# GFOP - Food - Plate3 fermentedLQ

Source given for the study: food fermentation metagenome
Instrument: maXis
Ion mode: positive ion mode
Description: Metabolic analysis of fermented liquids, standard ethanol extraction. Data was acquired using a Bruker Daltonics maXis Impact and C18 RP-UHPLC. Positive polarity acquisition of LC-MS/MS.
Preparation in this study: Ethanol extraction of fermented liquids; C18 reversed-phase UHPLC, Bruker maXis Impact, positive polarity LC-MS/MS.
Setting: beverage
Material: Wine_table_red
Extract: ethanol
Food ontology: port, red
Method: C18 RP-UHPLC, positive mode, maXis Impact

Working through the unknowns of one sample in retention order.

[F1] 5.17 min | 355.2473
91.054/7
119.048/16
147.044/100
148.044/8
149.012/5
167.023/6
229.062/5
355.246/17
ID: The ion is C18H36NaO5+. Another ion of the same compound would help confirm this.

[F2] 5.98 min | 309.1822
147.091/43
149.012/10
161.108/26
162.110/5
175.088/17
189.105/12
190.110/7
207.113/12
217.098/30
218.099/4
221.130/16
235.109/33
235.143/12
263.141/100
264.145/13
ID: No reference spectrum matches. Tentative formulas, best first: C16H25N2O4+ (score 0.15, explains 75%). Neutral losses: C2H6O to 263.141.

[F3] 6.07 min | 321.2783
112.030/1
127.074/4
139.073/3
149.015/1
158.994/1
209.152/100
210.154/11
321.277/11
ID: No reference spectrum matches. Tentative formulas, best first: C21H37O2+ (score 0.60, explains 56%). Top candidate: [M+H]+ of C21H36O2.
